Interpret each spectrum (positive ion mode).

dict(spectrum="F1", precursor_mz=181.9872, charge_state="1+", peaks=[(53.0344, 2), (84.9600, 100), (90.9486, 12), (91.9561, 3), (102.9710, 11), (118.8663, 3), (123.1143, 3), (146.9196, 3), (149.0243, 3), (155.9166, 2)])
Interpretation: Reads as inorganic or metal-containing ion. A better scan would help confirm this. Estimated probability 0.78. It comes off at 415 s.

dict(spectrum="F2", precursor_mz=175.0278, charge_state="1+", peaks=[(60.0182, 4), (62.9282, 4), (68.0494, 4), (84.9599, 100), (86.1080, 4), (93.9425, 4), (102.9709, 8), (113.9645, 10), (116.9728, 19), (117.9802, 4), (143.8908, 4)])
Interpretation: Reads as inorganic or metal-containing ion. Estimated probability 0.80. It comes off at 461 s.

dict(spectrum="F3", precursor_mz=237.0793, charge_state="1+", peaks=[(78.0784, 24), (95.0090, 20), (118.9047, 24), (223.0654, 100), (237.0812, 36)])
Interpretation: Reads as siloxane background ion. A better scan would help confirm this. Estimated probability 0.93. It comes off at 432 s.

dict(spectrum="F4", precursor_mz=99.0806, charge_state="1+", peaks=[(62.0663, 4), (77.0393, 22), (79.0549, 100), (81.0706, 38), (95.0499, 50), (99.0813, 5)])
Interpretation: Likely formula C6H10O ([M+H]+, ion C6H11O+). It comes off at 440 s.

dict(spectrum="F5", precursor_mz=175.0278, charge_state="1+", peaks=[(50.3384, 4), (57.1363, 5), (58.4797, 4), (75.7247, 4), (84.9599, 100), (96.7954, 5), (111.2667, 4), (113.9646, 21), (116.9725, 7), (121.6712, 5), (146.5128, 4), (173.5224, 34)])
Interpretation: Reads as inorganic or metal-containing ion. A better scan would help confirm this. Estimated probability 0.78. It comes off at 436 s.

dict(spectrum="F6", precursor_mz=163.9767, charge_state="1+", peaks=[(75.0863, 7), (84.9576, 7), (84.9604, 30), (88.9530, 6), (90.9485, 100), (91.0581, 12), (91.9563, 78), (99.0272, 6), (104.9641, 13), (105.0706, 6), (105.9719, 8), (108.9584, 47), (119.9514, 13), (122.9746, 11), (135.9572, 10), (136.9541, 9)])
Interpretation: Reads as inorganic or metal-containing ion. Estimated probability 0.80. It comes off at 377 s.

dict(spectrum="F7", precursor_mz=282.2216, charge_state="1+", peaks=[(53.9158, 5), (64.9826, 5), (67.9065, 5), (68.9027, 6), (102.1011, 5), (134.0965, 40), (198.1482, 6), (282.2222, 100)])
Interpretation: Likely formula C20H27N ([M+H]+, ion C20H28N+). Estimated probability 0.85. It comes off at 397 s.
Peak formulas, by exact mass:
- 134.0965 C9H12N+
- 282.2222 precursor

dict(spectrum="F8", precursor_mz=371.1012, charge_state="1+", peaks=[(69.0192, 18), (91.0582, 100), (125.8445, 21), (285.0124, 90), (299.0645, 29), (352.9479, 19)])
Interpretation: Reads as siloxane background ion. Estimated probability 0.95. It comes off at 392 s.

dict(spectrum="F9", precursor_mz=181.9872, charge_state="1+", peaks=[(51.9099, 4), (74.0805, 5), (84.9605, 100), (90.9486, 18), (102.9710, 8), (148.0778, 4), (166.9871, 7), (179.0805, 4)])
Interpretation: Reads as inorganic or metal-containing ion. A better scan would help confirm this. Estimated probability 0.78. It comes off at 379 s.

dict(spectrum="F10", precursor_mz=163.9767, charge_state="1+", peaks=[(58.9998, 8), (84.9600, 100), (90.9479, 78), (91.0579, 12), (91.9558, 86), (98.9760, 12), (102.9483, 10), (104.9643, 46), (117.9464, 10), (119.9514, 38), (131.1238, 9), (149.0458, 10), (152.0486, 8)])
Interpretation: Reads as inorganic or metal-containing ion. Estimated probability 0.80. It comes off at 463 s.

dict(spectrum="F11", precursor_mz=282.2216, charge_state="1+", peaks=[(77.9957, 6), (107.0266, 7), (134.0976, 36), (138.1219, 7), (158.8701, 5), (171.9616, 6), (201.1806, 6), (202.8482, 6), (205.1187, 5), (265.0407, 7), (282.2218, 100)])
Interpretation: Likely formula C20H27N ([M+H]+, ion C20H28N+). It comes off at 419 s.

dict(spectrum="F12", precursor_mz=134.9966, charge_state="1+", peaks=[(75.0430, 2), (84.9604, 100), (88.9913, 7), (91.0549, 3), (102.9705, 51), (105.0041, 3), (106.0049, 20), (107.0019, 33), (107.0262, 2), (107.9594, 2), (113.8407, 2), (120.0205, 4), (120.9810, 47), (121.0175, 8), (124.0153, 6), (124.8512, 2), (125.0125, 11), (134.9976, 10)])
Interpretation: Reads as calcium adduct ion (CaC2H7O4+). Estimated probability 0.91. It comes off at 474 s.

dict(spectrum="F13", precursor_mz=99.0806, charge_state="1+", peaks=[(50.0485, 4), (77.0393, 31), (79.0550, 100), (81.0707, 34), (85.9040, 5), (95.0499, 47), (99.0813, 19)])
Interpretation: Likely formula C6H10O ([M+H]+, ion C6H11O+). It comes off at 472 s.

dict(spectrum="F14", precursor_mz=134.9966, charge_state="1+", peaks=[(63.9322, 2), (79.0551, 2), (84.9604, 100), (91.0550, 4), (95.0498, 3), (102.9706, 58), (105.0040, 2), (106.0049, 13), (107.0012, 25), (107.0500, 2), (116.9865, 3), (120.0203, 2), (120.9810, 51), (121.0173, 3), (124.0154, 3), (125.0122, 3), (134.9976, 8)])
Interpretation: Reads as inorganic or metal-containing ion. Estimated probability 0.80. It comes off at 418 s.

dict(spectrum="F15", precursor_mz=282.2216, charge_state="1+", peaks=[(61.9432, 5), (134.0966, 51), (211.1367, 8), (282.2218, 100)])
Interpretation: Likely formula C20H27N ([M+H]+, ion C20H28N+). Estimated probability 0.83. It comes off at 458 s.
Peak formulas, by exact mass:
- 134.0966 C9H12N+
- 211.1367 C15H17N+•
- 282.2218 precursor

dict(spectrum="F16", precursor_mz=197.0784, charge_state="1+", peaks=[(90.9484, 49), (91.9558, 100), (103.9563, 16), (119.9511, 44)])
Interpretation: Reads as inorganic or metal-containing ion. A better scan would help confirm this. Estimated probability 0.78. It comes off at 474 s.

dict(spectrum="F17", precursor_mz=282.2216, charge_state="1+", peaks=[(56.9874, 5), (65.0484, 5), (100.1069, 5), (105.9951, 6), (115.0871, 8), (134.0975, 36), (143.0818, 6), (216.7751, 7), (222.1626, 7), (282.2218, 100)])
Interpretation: Likely formula C20H27N ([M+H]+, ion C20H28N+). It comes off at 483 s.

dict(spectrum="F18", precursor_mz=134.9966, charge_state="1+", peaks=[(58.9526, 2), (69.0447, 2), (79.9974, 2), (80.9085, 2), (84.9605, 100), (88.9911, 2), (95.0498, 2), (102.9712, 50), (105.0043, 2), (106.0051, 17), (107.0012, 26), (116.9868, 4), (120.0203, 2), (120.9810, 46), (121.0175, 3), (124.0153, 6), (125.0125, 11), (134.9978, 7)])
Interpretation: Reads as metal adduct ion. Estimated probability 0.83. It comes off at 443 s.

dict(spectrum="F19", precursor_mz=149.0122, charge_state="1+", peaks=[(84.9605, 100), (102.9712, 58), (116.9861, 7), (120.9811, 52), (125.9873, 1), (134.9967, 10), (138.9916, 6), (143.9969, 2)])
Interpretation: Reads as inorganic or metal-containing ion. Estimated probability 0.80. It comes off at 473 s.

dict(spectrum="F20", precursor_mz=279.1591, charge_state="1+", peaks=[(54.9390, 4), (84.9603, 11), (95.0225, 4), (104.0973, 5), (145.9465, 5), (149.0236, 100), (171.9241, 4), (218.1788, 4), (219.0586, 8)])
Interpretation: Likely formula C16H22O4 ([M+H]+, ion C16H23O4+). Likely class: Benzene and substituted derivatives. Estimated probability 0.97. It comes off at 415 s.
Candidates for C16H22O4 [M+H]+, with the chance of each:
- Dibutyl phthalate, CCCCOC(=O)c1ccccc1C(=O)OCCCC (0.30)
- Diisobutyl phthalate, CC(C)COC(=O)c1ccccc1C(=O)OCC(C)C (0.08)
- not listed (0.62)
Peak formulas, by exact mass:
- 149.0236 C8H5O3+

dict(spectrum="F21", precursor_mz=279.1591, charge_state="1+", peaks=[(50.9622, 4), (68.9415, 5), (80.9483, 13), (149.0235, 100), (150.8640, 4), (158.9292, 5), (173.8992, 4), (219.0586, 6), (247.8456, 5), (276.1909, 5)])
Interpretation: Likely formula C16H22O4 ([M+H]+, ion C16H23O4+). Likely class: Benzene and substituted derivatives. Estimated probability 0.97. It comes off at 450 s.
Candidates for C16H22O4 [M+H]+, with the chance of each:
- Dibutyl phthalate, CCCCOC(=O)c1ccccc1C(=O)OCCCC (0.30)
- Diisobutyl phthalate, CC(C)COC(=O)c1ccccc1C(=O)OCC(C)C (0.08)
- not listed (0.62)
Peak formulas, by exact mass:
- 149.0235 C8H5O3+

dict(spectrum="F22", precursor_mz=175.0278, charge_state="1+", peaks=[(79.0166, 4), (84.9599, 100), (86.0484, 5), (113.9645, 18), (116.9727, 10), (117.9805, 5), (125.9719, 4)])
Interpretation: Reads as inorganic or metal-containing ion. A better scan would help confirm this. Estimated probability 0.78. It comes off at 427 s.

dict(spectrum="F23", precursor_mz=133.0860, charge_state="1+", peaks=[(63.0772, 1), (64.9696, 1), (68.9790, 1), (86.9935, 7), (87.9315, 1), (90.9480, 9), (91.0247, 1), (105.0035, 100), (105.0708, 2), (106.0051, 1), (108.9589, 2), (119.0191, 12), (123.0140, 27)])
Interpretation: Best ion formula, uncertain: C6H13O3+. Some main peaks are unassigned, so the spectrum may be mixed. It comes off at 380 s.

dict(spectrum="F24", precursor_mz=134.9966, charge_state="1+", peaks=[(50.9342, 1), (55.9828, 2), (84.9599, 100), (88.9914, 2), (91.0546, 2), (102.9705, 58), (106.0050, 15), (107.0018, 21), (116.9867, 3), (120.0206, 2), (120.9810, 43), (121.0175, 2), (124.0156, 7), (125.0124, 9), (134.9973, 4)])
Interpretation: Reads as metal adduct ion. Estimated probability 0.83. It comes off at 389 s.

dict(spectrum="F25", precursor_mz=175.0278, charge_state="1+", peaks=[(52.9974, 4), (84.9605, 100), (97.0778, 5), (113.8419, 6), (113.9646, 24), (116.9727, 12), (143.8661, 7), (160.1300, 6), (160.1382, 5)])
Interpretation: Reads as inorganic or metal-containing ion. A better scan would help confirm this. Estimated probability 0.78. It comes off at 375 s.

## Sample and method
Acquired on: Thermo Fusion
Run type: standard
Material: metabolite standards
Project: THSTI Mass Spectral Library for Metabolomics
